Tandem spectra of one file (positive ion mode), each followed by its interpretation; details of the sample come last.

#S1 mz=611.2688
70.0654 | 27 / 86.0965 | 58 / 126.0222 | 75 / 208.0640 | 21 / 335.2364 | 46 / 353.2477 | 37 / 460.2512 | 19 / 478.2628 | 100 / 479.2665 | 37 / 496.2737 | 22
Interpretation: C26H47N2O10S2+; most likely C26H43NO10S2 as [M+NH4]+. No structure assigned. tR 3.3 min.
Peak assignments: 70.0654 = C4H8N+; 86.0965 = C5H12N+; 126.0222 = C2H8NO3S+; 208.0640 = C7H14NO4S+; 496.2737 = C23H46NO6S2+

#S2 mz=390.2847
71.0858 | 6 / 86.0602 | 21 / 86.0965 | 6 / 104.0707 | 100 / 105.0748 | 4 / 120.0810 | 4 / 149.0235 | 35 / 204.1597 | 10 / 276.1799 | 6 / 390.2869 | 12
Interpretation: Ion formula probably C20H40NO6+. The call may need more than this one scan. tR 3.3 min.
Peak assignments: 71.0858 = C5H11+; 149.0235 = C8H5O3+; 204.1597 = C10H22NO3+; 276.1799 = C13H26NO5+; 390.2869 = C20H40NO6+ (precursor)

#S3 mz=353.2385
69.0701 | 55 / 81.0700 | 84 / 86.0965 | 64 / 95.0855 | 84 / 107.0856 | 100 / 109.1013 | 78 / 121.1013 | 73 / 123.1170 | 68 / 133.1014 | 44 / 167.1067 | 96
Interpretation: Low-mass fragments fit 133.1014 C10H13+, 123.1170 C9H15+, 109.1013 C8H13+, 107.0856 C8H11+, 86.0965 C5H12N+, 81.0700 C6H9+, 69.0701 C5H9+. Commonly read as 86.0965 (leucine or isoleucine immonium), though other structures fit. Tentative formulas, best first: C14H33N4O6+ (100% of fragment height). tR 3.3 min.

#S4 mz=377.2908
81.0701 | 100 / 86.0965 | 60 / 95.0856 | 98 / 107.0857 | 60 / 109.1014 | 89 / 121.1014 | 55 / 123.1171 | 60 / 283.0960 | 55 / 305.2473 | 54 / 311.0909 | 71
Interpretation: Low-mass fragments fit 123.1171 C9H15+, 109.1014 C8H13+, 107.0857 C8H11+, 95.0856 C7H11+, 86.0965 C5H12N+, 81.0701 C6H9+. Commonly read as 86.0965 (leucine or isoleucine immonium), though other structures fit. tR 3.3 min.

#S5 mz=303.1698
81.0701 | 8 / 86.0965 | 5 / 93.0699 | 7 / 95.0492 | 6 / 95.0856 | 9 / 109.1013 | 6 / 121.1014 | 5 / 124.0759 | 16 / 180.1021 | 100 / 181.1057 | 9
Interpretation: Low-mass fragments fit 109.1013 C8H13+, 95.0856 C7H11+, 93.0699 C7H9+, 86.0965 C5H12N+, 81.0701 C6H9+. Tentative formulas, best first: C17H23N2O3+ (95% of fragment height). tR 3.3 min.

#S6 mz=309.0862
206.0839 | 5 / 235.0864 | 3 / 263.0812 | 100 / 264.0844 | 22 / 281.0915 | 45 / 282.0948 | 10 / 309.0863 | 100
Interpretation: Likely Flazin, O=C(O)c1cc2c([nH]c3ccccc32)c(-c2ccc(CO)o2)n1 (C17H12N2O4, [M+H]+). tR 3.4 min.
Ranked candidates for C17H12N2O4 [M+H]+: 0.75 Flazin, O=C(O)c1cc2c([nH]c3ccccc32)c(-c2ccc(CO)o2)n1; 0.25 something else
Peak assignments: 263.0812 = C16H11N2O2+ loss of CH2O2; 281.0915 = C16H13N2O3+ loss of CO; 309.0863 = C17H13N2O4+ (precursor)

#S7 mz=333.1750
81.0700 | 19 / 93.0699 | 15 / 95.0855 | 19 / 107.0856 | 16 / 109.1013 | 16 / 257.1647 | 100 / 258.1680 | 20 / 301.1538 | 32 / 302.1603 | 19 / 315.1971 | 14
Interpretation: Ion formula probably C16H26N2NaO4+. The call may need more than this one scan. tR 3.4 min.
Peak assignments: 81.0700 = C6H9+; 93.0699 = C7H9+; 95.0855 = C7H11+; 107.0856 = C8H11+; 109.1013 = C8H13+; 301.1538 = C15H22N2NaO3+ loss of CH4O

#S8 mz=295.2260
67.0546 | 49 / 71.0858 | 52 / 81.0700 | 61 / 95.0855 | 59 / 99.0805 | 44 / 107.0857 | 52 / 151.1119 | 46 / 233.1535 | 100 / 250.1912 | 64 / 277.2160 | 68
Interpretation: Mass differences fit H2O to 277.2160. Low-mass fragments fit 107.0857 C8H11+, 95.0855 C7H11+, 81.0700 C6H9+, 71.0858 C5H11+, 67.0546 C5H7+. tR 3.4 min.

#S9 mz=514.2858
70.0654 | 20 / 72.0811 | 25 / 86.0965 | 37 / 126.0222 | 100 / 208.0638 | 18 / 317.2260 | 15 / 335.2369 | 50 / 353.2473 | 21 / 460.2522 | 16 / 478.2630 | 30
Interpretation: C26H44NO7S+; most likely C26H43NO7S as [M+H]+. No structure assigned. tR 3.4 min.
Ranked candidates for C26H43NO7S [M+H]+: 0.06 CC(CCC(=O)NCCS(=O)(=O)O)C1CCC2C3C(=O)C(O)C4CC(O)CCC4(C)C3CCC12C (in silico); 0.06 7-oxo-taurodeoxycholate, CC(CCC(=O)NCCS(=O)(=O)O)C1CCC2C3C(=O)CC4CC(O)CCC4(C)C3CC(O)C12C; 0.88 something else
Peak assignments: 70.0654 = C4H8N+; 72.0811 = C4H10N+; 86.0965 = C5H12N+; 126.0222 = C2H8NO3S+; 208.0638 = C7H14NO4S+; 317.2260 = C24H29+; 335.2369 = C24H31O+; 353.2473 = C24H33O2+; 460.2522 = C26H38NO4S+ loss of 3 H2O; 478.2630 = C26H40NO5S+ loss of 2 H2O

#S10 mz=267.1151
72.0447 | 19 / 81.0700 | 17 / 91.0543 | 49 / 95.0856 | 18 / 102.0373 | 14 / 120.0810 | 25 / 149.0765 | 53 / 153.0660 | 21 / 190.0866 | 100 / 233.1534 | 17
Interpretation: Likely 3-[(2-phenylacetyl)amino]-N-(2-sulfanylethyl)propanamide, O=C(CCNC(=O)Cc1ccccc1)NCCS (C13H18N2O2S, [M+H]+). tR 3.4 min.
Ranked candidates for C13H18N2O2S [M+H]+: 0.74 3-[(2-phenylacetyl)amino]-N-(2-sulfanylethyl)propanamide, O=C(CCNC(=O)Cc1ccccc1)NCCS; 0.26 something else
Peak assignments: 72.0447 = C3H6NO+; 81.0700 = C6H9+; 91.0543 = C7H7+ benzyl/tropylium; 95.0856 = C7H11+; 102.0373 = C4H8NS+; 120.0810 = C8H10N+; 153.0660 = C7H9N2O2+; 190.0866 = C11H12NO2+ (*C(=O)CCNC(=O)Cc1ccccc1)

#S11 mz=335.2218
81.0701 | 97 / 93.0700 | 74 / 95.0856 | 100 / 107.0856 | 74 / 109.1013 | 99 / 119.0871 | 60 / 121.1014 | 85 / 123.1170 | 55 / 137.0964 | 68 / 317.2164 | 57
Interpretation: Low-mass fragments fit 123.1170 C9H15+, 109.1013 C8H13+, 107.0856 C8H11+, 95.0856 C7H11+, 93.0700 C7H9+, 81.0701 C6H9+. tR 3.4 min.

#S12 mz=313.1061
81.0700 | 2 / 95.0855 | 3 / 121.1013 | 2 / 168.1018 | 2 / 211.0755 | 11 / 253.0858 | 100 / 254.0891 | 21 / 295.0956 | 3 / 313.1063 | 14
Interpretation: Ion formula probably C18H17O5+. tR 3.4 min.
Ranked candidates for C18H16O5 [M+H]+: 0.26 Combretastatin D-1, O=C1CCc2ccc(O)c(c2)Oc2ccc(cc2)C2OC2CO1; 0.04 O=C1CCc2ccc(O)c(c2)Oc2cccc(c2)C2OC2CO1; 0.70 something else
Peak assignments: 211.0755 = C14H11O2+; 253.0858 = C16H13O3+ loss of C2H4O2; 313.1063 = C18H17O5+ (precursor)

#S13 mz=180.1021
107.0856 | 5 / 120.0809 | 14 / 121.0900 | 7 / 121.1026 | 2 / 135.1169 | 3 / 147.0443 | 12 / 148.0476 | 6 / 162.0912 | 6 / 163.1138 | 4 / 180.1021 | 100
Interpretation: C10H14NO2+; most likely C10H13NO2 as [M+H]+. No structure assigned. tR 3.4 min.
Peak assignments: 107.0856 = C8H11+ loss of C2H3NO2; 120.0809 = C8H10N+ loss of C2H4O2; 162.0912 = C10H12NO+ loss of H2O; 180.1021 = C10H14NO2+ (precursor)

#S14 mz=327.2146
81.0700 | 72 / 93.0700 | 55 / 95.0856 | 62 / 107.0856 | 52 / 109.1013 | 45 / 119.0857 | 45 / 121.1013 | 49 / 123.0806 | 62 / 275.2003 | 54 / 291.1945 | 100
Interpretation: Mass differences fit 2 H2O to 291.1945. Low-mass fragments fit 119.0857 C9H11+, 109.1013 C8H13+, 107.0856 C8H11+, 95.0856 C7H11+, 93.0700 C7H9+, 81.0700 C6H9+. tR 3.4 min.

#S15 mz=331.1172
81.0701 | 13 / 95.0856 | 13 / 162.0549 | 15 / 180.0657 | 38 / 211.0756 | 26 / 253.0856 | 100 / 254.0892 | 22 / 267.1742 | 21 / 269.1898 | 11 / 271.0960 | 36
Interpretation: Mass differences fit C2H4O2 to 271.0960. Low-mass fragments fit 95.0856 C7H11+, 81.0701 C6H9+. tR 3.4 min.

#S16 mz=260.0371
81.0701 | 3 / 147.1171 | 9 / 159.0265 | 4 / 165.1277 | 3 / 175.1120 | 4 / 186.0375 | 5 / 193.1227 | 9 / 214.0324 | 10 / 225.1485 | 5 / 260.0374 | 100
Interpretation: Ion formula probably C13H10NO3S+. tR 3.4 min.

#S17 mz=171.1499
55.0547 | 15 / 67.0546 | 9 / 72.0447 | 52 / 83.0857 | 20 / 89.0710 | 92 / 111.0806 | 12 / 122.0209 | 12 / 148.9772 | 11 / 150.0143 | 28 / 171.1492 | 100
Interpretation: Tentatively 3-Cyclohexyl-1,1-dimethylurea, CN(C)C(=O)NC1CCCCC1 (C9H18N2O, [M+H]+). tR 3.4 min.
Ranked candidates for C9H18N2O [M+H]+: 0.60 3-Cyclohexyl-1,1-dimethylurea, CN(C)C(=O)NC1CCCCC1; 0.40 something else
Peak assignments: 55.0547 = C4H7+; 67.0546 = C5H7+; 72.0447 = C3H6NO+ loss of C6H13N; 83.0857 = C6H11+ loss of C3H8N2O; 89.0710 = C3H9N2O+ loss of C6H10; 111.0806 = C7H11O+ loss of C2H8N2; 171.1492 = C9H19N2O+ (precursor)

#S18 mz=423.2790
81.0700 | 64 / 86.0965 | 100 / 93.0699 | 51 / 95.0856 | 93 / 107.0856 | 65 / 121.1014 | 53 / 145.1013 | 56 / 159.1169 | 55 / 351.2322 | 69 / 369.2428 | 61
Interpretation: Low-mass fragments fit 145.1013 C11H13+, 107.0856 C8H11+, 95.0856 C7H11+, 93.0699 C7H9+, 86.0965 C5H12N+, 81.0700 C6H9+. Commonly read as 86.0965 (leucine or isoleucine immonium), though other structures fit. tR 3.5 min.

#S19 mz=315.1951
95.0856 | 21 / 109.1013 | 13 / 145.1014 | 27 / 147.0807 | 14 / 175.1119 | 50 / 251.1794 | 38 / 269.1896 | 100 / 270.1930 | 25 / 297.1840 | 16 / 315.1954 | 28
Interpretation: Mass differences fit H2O to 297.1840, CH2O2 to 269.1896, CH2O2 + H2O to 251.1794. Low-mass fragments fit 145.1014 C11H13+, 109.1013 C8H13+, 95.0856 C7H11+. tR 3.5 min.

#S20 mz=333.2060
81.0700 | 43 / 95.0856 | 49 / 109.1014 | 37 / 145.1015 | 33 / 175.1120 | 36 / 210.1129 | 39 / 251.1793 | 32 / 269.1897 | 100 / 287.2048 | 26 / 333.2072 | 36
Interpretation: Mass differences fit CH2O2 + H2O to 269.1897. Low-mass fragments fit 145.1015 C11H13+, 109.1014 C8H13+, 95.0856 C7H11+, 81.0700 C6H9+. tR 3.5 min.

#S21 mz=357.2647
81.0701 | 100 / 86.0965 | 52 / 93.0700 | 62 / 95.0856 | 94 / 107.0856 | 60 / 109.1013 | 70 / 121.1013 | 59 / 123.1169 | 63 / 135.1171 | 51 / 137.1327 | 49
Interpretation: Low-mass fragments fit 137.1327 C10H17+, 135.1171 C10H15+, 123.1169 C9H15+, 109.1013 C8H13+, 107.0856 C8H11+, 95.0856 C7H11+, 93.0700 C7H9+, 86.0965 C5H12N+, 81.0701 C6H9+. Commonly read as 86.0965 (leucine or isoleucine immonium), though other structures fit. tR 3.5 min.

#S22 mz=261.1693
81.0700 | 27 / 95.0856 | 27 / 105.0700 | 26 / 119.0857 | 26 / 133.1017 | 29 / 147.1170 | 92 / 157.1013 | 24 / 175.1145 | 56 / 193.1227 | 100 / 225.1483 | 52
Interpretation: Mass differences fit 2 H2O to 225.1483. Low-mass fragments fit 157.1013 C12H13+, 147.1170 C11H15+, 133.1017 C10H13+, 119.0857 C9H11+, 105.0700 C8H9+, 95.0856 C7H11+, 81.0700 C6H9+. tR 3.5 min.

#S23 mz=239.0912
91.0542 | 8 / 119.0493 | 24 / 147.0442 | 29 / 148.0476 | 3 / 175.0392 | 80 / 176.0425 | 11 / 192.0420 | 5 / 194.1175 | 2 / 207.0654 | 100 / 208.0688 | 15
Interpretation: Likely Methyl sinapate, COC(=O)C=Cc1cc(OC)c(O)c(OC)c1 (C12H14O5, [M+H]+). Likely class: Cinnamic acids and derivatives. tR 3.5 min.
Ranked candidates for C12H14O5 [M+H]+: 0.76 Methyl sinapate, COC(=O)C=Cc1cc(OC)c(O)c(OC)c1; 0.07 methyl 5-hydroxy-4-methoxy-2-(1-methoxyethenyl)benzoate, C=C(OC)c1cc(OC)c(O)cc1C(=O)OC; 0.17 something else
Peak assignments: 91.0542 = C7H7+ benzyl/tropylium; 119.0493 = C8H7O+; 147.0442 = C9H7O2+ coumaroyl acylium; 175.0392 = C10H7O3+ loss of C2H8O2; 207.0654 = C11H11O4+ loss of CH4O

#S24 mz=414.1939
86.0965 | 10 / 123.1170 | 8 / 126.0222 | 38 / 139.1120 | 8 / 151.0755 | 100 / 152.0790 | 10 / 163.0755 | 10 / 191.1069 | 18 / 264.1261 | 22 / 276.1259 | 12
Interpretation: C20H32NO6S+; most likely C20H31NO6S as [M+H]+. No structure assigned. This scan alone may not settle the call. tR 3.5 min.
Ranked candidates for C20H31NO6S [M+H]+: 0.15 Cc1c(O)cc2c(c1C)OC(C)(CCCC(C)C(=O)NCCS(=O)(=O)O)CC2 (in silico); 0.85 something else
Peak assignments: 86.0965 = C5H12N+; 123.1170 = C9H15+; 126.0222 = C2H8NO3S+; 139.1120 = C9H15O+; 151.0755 = C9H11O2+; 163.0755 = C10H11O2+; 191.1069 = C12H15O2+; 264.1261 = C11H22NO4S+

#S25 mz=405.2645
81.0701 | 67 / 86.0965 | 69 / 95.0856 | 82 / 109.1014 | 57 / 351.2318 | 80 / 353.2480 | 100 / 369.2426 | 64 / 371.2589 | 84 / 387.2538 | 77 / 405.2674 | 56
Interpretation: Mass differences fit H2O to 387.2538, 2 H2O to 369.2426, 3 H2O to 351.2318. Low-mass fragments fit 109.1014 C8H13+, 95.0856 C7H11+, 86.0965 C5H12N+, 81.0701 C6H9+. Commonly read as 86.0965 (leucine or isoleucine immonium), though other structures fit. tR 3.5 min.

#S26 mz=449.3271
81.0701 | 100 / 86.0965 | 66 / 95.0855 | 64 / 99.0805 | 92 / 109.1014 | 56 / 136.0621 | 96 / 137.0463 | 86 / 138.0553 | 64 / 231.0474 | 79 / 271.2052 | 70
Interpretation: Low-mass fragments fit 109.1014 C8H13+, 95.0855 C7H11+, 86.0965 C5H12N+, 81.0701 C6H9+. Commonly read as 86.0965 (leucine or isoleucine immonium), though other structures fit. tR 3.5 min.

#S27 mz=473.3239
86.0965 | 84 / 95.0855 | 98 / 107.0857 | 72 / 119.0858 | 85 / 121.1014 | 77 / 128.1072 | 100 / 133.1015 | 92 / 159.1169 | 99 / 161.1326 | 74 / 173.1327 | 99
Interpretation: Low-mass fragments fit 161.1326 C12H17+, 159.1169 C12H15+, 133.1015 C10H13+, 119.0858 C9H11+, 107.0857 C8H11+, 95.0855 C7H11+, 86.0965 C5H12N+. Commonly read as 86.0965 (leucine or isoleucine immonium), though other structures fit. tR 3.5 min.

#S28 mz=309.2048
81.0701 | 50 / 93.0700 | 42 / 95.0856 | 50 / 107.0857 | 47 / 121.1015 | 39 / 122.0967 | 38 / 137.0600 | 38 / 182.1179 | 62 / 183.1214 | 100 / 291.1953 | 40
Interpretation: Composition C18H29O4+; not identified further. tR 3.6 min.
Peak assignments: 81.0701 = C6H9+; 93.0700 = C7H9+; 95.0856 = C7H11+; 107.0857 = C8H11+; 137.0600 = C8H9O2+; 291.1953 = C18H27O3+ loss of H2O

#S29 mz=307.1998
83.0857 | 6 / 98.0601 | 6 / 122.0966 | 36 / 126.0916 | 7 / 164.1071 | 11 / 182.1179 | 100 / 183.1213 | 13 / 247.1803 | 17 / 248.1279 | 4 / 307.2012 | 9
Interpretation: Ion formula probably C17H27N2O3+. tR 3.6 min.
Peak assignments: 83.0857 = C6H11+; 98.0601 = C5H8NO+; 122.0966 = C8H12N+; 126.0916 = C7H12NO+; 164.1071 = C10H14NO+; 182.1179 = C10H16NO2+; 247.1803 = C15H23N2O+ loss of C2H4O2; 307.2012 = C17H27N2O3+ (precursor)

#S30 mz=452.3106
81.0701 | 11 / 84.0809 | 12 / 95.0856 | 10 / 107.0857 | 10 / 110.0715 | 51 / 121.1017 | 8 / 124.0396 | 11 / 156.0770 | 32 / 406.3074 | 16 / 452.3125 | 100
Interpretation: C24H42N3O5+; most likely C24H41N3O5 as [M+H]+. No structure assigned. Likely class: Carboxylic acids and derivatives. This scan alone may not settle the call. tR 3.6 min.
Ranked candidates for C24H41N3O5 [M+H]+: 0.11 O=C(O)CCCCCCCCCCCCCCCCC(=O)NC(Cc1cnc[nH]1)C(=O)O (in silico); 0.04 O=C(CCCCCCCC1OC1CCCCCCCCO)NC(Cc1cnc[nH]1)C(=O)O (in silico); 0.85 something else
Peak assignments: 81.0701 = C6H9+; 84.0809 = C5H10N+; 95.0856 = C7H11+; 107.0857 = C8H11+; 110.0715 = C5H8N3+; 124.0396 = C6H6NO2+; 156.0770 = C6H10N3O2+; 406.3074 = C23H40N3O3+ loss of CH2O2; 452.3125 = C24H42N3O5+ (precursor)

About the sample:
Organism: Mus musculus
Instrument: Q-Exactive
Preparation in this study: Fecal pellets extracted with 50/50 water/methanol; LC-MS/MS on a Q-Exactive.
Sample metadata: material: feces; extract: 50/50 water/methanol; medium: high-fat diet; genotype: LDLR knockout
Data set: Mouse Fecal Metabolites
